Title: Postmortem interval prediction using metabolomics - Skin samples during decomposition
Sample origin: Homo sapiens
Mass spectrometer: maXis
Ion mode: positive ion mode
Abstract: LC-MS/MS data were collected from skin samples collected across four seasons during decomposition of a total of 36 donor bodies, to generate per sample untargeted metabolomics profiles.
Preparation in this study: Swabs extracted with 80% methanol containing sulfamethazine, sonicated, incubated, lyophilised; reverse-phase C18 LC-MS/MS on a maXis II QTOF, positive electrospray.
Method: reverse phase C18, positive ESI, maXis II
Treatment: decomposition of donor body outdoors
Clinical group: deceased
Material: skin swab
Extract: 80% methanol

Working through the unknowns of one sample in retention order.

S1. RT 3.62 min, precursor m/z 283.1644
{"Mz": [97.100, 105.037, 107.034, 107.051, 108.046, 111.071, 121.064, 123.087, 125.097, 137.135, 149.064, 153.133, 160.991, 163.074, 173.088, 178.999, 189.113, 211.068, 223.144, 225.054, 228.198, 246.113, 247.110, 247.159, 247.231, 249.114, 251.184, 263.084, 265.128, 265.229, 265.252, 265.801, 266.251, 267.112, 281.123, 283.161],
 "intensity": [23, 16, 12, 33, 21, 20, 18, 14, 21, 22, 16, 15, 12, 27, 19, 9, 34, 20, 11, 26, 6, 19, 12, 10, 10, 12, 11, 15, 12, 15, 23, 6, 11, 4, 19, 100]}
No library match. Formula: undetermined. Precursor loses C2H4O2 to 223.144. By mass alone: 97.100 C7H13+.

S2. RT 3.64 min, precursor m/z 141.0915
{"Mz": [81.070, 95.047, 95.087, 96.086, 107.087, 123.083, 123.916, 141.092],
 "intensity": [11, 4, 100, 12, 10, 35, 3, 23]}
Likely formula C8H12O2 ([M+H]+, ion C8H13O2+). This scan alone may not settle the call. Confidence 0.89.
Peak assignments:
- 81.070: C6H9+
- 95.087: C7H11+
- 141.092: C8H13O2+ precursor

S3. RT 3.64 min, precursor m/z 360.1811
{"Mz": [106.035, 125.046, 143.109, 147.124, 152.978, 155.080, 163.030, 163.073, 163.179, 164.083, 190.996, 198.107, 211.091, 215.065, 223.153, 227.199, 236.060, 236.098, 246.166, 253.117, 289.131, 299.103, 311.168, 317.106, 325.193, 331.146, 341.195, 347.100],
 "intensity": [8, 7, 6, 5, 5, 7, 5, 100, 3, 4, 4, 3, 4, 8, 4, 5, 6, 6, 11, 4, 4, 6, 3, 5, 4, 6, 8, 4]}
Ion formula probably C20H26NO5+. This scan alone may not settle the call. Some main peaks are unassigned, so the spectrum may be mixed.

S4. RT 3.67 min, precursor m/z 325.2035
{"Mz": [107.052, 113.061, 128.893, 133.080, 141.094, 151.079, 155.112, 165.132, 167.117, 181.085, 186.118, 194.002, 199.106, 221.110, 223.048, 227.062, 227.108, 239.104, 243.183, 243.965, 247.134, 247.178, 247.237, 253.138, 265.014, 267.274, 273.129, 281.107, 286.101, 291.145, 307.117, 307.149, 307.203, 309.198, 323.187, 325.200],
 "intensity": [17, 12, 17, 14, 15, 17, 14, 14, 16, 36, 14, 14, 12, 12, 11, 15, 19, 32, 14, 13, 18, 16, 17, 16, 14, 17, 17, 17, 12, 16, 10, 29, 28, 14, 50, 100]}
Ion formula probably C18H29O5+. This scan alone may not settle the call. Some main peaks are unassigned, so the spectrum may be mixed.

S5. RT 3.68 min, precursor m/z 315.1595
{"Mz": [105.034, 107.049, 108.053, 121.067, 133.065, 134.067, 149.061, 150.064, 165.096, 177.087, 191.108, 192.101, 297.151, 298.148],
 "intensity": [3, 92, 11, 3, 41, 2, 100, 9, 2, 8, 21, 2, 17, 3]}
[M+H]+ of C19H22O4; probably Platyphyllonol, O=C(CCc1ccc(O)cc1)CC(O)CCc1ccc(O)cc1 or a near isomer. Class: Diarylheptanoids. Confidence 0.83.
Chance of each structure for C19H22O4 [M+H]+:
- Platyphyllonol, O=C(CCc1ccc(O)cc1)CC(O)CCc1ccc(O)cc1, p=0.18
- something else, p=0.82
Peak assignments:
- 107.049: C7H7O+
- 133.065: C9H9O+
- 149.061: C9H9O2+
- 191.108: C12H15O2+
- 297.151: C19H21O3+

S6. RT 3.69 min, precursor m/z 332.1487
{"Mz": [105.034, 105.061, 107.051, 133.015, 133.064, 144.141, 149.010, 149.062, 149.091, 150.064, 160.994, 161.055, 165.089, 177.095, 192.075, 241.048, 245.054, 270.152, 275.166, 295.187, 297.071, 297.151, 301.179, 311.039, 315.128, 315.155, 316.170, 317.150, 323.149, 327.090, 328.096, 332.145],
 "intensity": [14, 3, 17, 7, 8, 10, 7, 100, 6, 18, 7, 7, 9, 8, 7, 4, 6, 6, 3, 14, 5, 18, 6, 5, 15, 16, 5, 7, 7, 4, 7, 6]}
Ion formula probably C18H22NO5+. This scan alone may not settle the call. Some main peaks are unassigned, so the spectrum may be mixed.

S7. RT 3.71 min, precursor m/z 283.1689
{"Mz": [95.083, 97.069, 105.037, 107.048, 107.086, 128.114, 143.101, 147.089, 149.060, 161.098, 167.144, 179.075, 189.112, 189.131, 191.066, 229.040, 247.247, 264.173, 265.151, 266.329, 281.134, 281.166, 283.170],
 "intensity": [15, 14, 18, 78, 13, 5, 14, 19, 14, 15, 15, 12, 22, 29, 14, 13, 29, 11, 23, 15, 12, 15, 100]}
The ion is C19H23O2+. This scan alone may not settle the call. Some main peaks are unassigned, so the spectrum may be mixed.

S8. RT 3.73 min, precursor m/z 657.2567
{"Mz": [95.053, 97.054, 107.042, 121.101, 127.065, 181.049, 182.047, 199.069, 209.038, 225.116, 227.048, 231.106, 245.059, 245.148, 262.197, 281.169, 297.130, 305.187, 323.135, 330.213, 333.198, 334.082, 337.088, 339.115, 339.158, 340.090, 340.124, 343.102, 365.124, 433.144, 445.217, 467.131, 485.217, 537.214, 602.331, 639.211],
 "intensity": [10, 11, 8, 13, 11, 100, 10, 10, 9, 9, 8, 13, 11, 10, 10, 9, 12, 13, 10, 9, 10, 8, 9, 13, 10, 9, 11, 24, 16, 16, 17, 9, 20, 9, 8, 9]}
Likely formula C34H40O13 ([M+H]+, ion C34H41O13+). This scan alone may not settle the call. Confidence 0.74.
Peak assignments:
- 121.101: C9H13+
- 181.049: C9H9O4+
- 245.059: C17H9O2+
- 323.135: C13H23O9+
- 337.088: C23H13O3+
- 339.115: C27H15+
- 339.158: C21H23O4+
- 343.102: C15H19O9+
- 365.124: C18H21O8+
- 467.131: C25H23O9+
- 485.217: C27H33O8+
- 537.214: C30H33O9+

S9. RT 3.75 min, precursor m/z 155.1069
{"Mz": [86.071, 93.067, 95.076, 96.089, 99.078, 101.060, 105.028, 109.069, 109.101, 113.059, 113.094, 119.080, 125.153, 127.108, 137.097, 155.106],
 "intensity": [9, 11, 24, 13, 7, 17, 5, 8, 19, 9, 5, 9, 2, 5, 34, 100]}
Likely formula C9H14O2 ([M+H]+, ion C9H15O2+). Confidence 0.87.
Chance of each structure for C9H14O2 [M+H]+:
- 4-Oxo-2-nonenal, CCCCCC(=O)C=CC=O, p=0.16
- 5-methyl-5-(2-methylprop-2-enyl)oxolan-2-one, C=C(C)CC1(C)CCC(=O)O1, p=0.04
- 2,2-Dimethyl-1-oxaspiro[2.5]octan-4-one, CC1(C)OC12CCCCC2=O, p=0.04
- something else, p=0.76
Peak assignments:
- 101.060: C5H9O2+
- 109.101: C8H13+
- 113.059: C6H9O2+
- 137.097: C9H13O+
- 155.106: C9H15O2+ precursor

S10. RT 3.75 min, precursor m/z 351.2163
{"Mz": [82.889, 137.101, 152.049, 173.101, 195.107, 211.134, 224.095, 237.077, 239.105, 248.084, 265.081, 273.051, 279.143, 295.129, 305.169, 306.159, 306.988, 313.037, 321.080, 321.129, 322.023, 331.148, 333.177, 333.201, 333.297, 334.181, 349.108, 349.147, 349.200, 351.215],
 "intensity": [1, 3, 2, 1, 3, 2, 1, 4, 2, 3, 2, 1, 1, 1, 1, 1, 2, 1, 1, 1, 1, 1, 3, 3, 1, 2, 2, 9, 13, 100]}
Ion formula probably C20H31O5+. This scan alone may not settle the call.

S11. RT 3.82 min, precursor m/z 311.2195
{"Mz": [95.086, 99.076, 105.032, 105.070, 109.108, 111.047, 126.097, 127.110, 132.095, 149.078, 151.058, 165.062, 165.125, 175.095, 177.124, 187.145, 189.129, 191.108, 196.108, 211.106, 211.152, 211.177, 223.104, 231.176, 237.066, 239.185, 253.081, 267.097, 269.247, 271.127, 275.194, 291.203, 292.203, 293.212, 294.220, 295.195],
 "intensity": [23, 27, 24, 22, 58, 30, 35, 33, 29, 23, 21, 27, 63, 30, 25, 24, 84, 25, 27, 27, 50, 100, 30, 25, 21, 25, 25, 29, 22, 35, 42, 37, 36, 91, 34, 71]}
Ion formula probably C18H31O4+. This scan alone may not settle the call. Some main peaks are unassigned, so the spectrum may be mixed.

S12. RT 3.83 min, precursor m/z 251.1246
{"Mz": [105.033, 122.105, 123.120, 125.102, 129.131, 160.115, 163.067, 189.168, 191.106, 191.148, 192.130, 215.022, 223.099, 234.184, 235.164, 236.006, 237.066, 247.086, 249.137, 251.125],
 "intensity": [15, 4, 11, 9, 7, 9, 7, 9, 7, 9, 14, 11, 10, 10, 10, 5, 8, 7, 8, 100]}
The ion is C12H20NaO4+. Another ion of the same compound would help confirm this.

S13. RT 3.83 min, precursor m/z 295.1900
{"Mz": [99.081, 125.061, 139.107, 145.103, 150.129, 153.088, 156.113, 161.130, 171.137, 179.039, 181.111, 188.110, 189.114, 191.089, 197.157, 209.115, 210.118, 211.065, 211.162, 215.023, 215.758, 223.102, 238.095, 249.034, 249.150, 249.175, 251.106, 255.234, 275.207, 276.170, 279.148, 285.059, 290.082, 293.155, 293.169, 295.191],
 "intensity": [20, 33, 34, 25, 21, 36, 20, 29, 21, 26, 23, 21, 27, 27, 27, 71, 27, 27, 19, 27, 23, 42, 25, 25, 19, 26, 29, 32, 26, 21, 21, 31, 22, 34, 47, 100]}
Ion formula probably C17H27O4+. This scan alone may not settle the call. Some main peaks are unassigned, so the spectrum may be mixed.

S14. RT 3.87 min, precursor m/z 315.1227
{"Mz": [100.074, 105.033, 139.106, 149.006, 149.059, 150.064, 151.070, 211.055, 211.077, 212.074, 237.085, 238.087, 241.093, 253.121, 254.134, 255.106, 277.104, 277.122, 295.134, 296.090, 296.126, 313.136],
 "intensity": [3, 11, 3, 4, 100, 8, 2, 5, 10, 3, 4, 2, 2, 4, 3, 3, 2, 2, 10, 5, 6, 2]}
Tentatively Diethylene glycol dibenzoate, O=C(OCCOCCOC(=O)c1ccccc1)c1ccccc1 or a related isomer (C18H18O5, [M+H]+). Confidence 0.58.
Chance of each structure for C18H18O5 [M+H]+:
- Diethylene glycol dibenzoate, O=C(OCCOCCOC(=O)c1ccccc1)c1ccccc1, p=0.43
- something else, p=0.57
Peak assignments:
- 105.033: C7H5O+
- 149.059: C9H9O2+
- 211.077: C14H11O2+

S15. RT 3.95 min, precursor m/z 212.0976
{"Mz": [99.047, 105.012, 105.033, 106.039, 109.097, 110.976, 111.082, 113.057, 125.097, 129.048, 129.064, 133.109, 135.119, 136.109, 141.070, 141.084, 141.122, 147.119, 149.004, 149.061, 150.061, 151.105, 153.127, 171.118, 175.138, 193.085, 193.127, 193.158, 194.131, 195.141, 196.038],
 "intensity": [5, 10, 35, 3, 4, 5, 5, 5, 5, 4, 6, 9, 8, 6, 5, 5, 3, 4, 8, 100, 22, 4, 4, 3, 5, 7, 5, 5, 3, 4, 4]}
Tentatively 2-(2-Hydroxyethoxy)ethyl benzoate, O=C(OCCOCCO)c1ccccc1 (C11H14O4, [M+H]+). What was isolated is the M+1 isotope of that ion. Confidence 0.58.
